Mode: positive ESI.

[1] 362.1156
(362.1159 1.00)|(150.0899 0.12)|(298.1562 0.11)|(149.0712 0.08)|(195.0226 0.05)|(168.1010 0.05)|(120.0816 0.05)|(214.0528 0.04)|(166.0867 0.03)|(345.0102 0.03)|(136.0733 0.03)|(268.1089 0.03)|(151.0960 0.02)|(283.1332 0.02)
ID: Peaks explained: 298.1562 C17H20N3O2+, 149.0712 C8H9N2O+. C17H19N3O4S, seen as [M+H]+; assigned to Omeprazole sulfone, COc1ccc2nc(S(=O)(=O)Cc3ncc(C)c(OC)c3C)[nH]c2c1. Confidence 0.92. tR 28 s.
Ranked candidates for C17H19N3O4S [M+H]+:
Omeprazole sulfone, COc1ccc2nc(S(=O)(=O)Cc3ncc(C)c(OC)c3C)[nH]c2c1, p=0.92
something else, p=0.08

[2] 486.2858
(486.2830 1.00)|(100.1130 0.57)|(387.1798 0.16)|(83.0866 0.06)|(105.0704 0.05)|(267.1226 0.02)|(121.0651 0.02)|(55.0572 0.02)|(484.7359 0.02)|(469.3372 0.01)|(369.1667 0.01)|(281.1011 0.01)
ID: Ranked ion formulas (unconfirmed): C28H40NO6+ (score 0.33, explains 73%). Fragments with one fitting formula: 105.0704 C8H9+, 100.1130 C6H14N+. tR 31 s.

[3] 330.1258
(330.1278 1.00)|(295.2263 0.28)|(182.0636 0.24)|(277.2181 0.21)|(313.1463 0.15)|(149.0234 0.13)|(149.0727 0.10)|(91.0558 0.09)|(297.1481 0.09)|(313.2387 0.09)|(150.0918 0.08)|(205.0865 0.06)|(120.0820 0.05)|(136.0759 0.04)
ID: Fragments with one fitting formula: 150.0918 C9H12NO+, 136.0759 C8H10NO+. tR 32 s.

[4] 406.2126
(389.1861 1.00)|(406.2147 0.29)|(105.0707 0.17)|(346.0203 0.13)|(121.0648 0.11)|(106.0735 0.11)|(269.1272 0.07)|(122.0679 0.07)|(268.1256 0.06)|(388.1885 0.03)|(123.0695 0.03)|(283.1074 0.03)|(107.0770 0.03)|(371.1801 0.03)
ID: Ion formula probably C22H30NO6+. The selected precursor is its M+2 isotope peak. tR 32 s.

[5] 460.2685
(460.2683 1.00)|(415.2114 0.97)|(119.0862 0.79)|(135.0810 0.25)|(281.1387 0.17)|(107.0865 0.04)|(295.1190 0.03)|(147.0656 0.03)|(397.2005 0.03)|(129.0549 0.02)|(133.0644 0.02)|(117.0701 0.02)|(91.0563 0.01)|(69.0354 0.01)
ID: Ion formula probably C26H38NO6+. Confidence 0.59. tR 32 s.

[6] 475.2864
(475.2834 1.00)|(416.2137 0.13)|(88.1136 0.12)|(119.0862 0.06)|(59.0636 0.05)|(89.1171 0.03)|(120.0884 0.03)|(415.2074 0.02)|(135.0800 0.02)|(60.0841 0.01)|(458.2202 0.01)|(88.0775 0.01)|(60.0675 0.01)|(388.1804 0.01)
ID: Precursor loses C3H9N to 416.2137. Fragments with one fitting formula: 119.0862 C9H11+. tR 33 s.

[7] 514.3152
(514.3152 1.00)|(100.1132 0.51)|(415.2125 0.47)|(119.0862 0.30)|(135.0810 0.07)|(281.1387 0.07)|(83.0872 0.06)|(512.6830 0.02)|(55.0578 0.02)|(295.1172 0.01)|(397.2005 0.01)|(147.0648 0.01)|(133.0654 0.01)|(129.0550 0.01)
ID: Fragments with one fitting formula: 135.0810 C9H11O+, 119.0862 C9H11+. tR 33 s.

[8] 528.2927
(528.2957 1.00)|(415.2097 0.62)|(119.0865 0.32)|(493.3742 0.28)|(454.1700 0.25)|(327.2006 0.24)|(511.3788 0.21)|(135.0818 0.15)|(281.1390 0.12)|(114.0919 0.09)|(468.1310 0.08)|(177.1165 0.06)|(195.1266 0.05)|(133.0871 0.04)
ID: Fragments with one fitting formula: 119.0865 C9H11+, 114.0919 C6H12NO+. tR 33 s.

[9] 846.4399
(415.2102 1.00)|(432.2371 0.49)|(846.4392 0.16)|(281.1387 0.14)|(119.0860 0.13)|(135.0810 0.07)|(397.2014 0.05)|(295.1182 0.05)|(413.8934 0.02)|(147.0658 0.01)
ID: Fragments with one fitting formula: 135.0810 C9H11O+, 119.0860 C9H11+. tR 34 s.

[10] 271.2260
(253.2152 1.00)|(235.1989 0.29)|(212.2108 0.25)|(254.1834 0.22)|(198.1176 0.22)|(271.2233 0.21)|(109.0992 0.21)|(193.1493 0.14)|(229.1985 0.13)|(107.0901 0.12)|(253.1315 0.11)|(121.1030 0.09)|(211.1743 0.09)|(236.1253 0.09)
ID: Ion formula C16H31O3+; adduct and structure open. tR 34 s.

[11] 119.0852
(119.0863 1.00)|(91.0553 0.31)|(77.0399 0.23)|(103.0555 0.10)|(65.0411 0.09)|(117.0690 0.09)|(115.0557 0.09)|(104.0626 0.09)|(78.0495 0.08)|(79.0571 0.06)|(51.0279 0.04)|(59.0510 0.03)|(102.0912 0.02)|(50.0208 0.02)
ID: Ion formula C9H11+; adduct and structure open. May be an in-source fragment. tR 37 s.

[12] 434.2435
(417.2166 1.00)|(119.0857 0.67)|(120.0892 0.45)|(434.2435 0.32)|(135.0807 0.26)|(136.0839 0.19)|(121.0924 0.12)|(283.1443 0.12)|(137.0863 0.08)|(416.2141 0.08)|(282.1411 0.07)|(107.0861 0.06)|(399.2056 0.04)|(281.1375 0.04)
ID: Ion formula probably C26H32N3O3+. This scan alone may not settle the call. Confidence 0.73. tR 38 s.

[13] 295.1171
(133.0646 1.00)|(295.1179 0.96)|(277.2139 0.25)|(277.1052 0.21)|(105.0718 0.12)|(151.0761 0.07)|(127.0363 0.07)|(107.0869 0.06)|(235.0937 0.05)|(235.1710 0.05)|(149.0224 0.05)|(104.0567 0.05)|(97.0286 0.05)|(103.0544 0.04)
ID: Ion formula C15H19O6+; adduct and structure open. This scan alone may not settle the call. Confidence 0.98. tR 40 s.

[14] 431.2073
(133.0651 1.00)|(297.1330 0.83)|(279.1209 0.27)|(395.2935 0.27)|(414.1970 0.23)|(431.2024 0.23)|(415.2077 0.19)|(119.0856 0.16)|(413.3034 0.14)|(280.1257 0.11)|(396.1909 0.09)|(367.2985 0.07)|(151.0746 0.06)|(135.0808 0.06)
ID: Fragments with one fitting formula: 135.0808 C9H11O+, 119.0856 C9H11+. tR 40 s.

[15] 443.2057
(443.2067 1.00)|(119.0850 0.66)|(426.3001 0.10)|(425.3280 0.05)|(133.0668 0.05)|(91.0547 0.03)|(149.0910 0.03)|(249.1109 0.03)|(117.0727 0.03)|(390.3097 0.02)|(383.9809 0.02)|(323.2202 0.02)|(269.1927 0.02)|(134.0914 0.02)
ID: Ion formula probably C25H31O7+. This ion alone may not settle the call. Confidence 0.68. tR 41 s.

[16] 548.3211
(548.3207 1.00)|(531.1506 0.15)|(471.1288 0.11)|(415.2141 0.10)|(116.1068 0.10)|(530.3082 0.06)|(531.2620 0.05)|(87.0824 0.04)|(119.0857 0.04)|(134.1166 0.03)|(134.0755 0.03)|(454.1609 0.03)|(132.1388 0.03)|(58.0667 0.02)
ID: Fragments with one fitting formula: 132.1388 C7H18NO+, 119.0857 C9H11+. tR 41 s.

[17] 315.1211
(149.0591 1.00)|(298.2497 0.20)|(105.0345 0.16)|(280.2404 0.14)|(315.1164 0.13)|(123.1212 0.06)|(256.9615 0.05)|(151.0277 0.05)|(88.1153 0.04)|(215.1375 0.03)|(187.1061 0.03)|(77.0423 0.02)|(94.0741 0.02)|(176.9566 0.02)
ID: [M+H]+ of C18H18O5; best candidate, uncertain: Diethylene glycol dibenzoate, O=C(OCCOCCOC(=O)c1ccccc1)c1ccccc1. This scan alone may not settle the call. Confidence 0.51. tR 42 s.
Ranked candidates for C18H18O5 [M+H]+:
Diethylene glycol dibenzoate, O=C(OCCOCCOC(=O)c1ccccc1)c1ccccc1, p=0.51
something else, p=0.49

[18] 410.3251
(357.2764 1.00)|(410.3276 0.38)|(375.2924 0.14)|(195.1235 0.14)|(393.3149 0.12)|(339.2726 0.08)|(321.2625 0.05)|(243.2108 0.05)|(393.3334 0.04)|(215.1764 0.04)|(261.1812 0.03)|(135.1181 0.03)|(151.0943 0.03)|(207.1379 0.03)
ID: Ion formula C24H44NO4+; adduct and structure open. This scan alone may not settle the call. tR 42 s.

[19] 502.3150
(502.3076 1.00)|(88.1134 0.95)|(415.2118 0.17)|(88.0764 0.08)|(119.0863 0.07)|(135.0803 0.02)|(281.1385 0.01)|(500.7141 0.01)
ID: Fragments with one fitting formula: 119.0863 C9H11+, 88.0764 C4H10NO+. tR 43 s.

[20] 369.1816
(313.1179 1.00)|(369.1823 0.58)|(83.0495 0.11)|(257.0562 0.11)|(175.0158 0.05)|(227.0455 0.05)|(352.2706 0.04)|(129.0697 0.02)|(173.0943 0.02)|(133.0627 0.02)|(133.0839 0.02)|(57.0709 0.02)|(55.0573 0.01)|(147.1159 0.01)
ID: Fragment formulas: 313.1179 C17H17N2O4+, 83.0495 C5H7O+. Ion formula probably C21H25N2O4+. Confidence 0.73. tR 47 s.

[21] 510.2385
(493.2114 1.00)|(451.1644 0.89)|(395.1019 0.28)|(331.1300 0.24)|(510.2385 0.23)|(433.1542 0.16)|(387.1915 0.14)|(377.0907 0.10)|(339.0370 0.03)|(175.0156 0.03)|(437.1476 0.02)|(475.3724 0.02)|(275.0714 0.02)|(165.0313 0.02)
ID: Likely formula C22H38O8P2 ([M+NH4]+, ion C22H42NO8P2+). This scan alone may not settle the call. Confidence 0.76. tR 48 s.

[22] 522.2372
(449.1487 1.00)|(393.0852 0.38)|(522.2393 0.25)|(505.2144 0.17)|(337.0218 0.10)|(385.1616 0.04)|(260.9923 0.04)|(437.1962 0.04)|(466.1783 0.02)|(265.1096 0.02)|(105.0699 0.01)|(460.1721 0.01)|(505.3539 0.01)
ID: Ranked ion formulas (unconfirmed): C28H38NNaO5P+ (score 0.77, explains 88%). If right, neutral C28H38NO5P, [M+Na]+. tR 51 s.

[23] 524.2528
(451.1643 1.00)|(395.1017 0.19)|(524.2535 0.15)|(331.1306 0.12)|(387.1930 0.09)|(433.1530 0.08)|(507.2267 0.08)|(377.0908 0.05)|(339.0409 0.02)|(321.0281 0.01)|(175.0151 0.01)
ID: No confident match or formula. tR 52 s.

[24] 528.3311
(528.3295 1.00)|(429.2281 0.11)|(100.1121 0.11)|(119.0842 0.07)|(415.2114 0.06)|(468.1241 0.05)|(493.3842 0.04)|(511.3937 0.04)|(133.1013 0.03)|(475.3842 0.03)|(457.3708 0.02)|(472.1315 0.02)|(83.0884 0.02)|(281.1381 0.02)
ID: Fragments with one fitting formula: 133.1013 C10H13+, 100.1121 C6H14N+. tR 52 s.

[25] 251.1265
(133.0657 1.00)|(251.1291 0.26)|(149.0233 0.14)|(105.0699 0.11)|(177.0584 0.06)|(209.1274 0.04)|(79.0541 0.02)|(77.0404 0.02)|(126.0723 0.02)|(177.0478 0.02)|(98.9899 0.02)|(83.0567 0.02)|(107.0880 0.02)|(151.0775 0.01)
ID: Likely formula C14H18O4 ([M+H]+, ion C14H19O4+). Confidence 0.81. tR 52 s.

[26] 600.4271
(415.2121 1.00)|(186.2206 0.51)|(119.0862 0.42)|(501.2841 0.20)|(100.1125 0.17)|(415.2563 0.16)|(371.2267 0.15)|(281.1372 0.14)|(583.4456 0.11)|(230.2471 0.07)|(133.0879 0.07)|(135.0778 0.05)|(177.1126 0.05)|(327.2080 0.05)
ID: Fragments with one fitting formula: 119.0862 C9H11+, 100.1125 C6H14N+. tR 54 s.

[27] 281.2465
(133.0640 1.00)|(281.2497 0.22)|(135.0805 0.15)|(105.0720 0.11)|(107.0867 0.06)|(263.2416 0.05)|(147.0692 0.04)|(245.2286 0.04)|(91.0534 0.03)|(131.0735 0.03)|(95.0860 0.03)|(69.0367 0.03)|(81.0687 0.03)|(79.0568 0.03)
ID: Ion formula C18H33O2+; adduct and structure open. This scan alone may not settle the call. tR 55 s.

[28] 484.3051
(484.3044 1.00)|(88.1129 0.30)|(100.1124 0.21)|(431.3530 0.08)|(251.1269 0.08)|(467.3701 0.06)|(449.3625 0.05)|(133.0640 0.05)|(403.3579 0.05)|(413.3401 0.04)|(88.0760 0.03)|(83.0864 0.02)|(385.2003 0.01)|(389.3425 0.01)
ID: Ranked ion formulas (unconfirmed): C29H42NO5+ (score 0.45, explains 59%). Fragments with one fitting formula: 100.1124 C6H14N+, 88.1129 C5H14N+, 88.0760 C4H10NO+, 83.0864 C6H11+. tR 56 s.

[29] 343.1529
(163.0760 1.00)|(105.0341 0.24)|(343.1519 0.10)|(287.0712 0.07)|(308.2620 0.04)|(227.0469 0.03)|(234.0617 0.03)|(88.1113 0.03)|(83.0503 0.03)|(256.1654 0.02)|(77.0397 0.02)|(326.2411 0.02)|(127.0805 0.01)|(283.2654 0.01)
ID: [M+H]+ of C20H22O5; best candidate, uncertain: Di(propylene glycol) dibenzoate, CC(COCC(C)OC(=O)c1ccccc1)OC(=O)c1ccccc1. Class: Benzene and substituted derivatives. This scan alone may not settle the call. Confidence 0.64. tR 57 s.
Ranked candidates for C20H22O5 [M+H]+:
Di(propylene glycol) dibenzoate, CC(COCC(C)OC(=O)c1ccccc1)OC(=O)c1ccccc1, p=0.64
2-(2-benzoyloxypropoxy)propyl benzoate, CC(COC(=O)c1ccccc1)OCC(C)OC(=O)c1ccccc1, p=0.08
3-(3-benzoyloxypropoxy)propyl benzoate, O=C(OCCCOCCCOC(=O)c1ccccc1)c1ccccc1, p=0.07
2-(1-benzoyloxypropan-2-yloxy)propyl benzoate, CC(COC(=O)c1ccccc1)OC(C)COC(=O)c1ccccc1, p=0.07
something else, p=0.14

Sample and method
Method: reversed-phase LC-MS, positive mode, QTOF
Run type: pooled QC
Data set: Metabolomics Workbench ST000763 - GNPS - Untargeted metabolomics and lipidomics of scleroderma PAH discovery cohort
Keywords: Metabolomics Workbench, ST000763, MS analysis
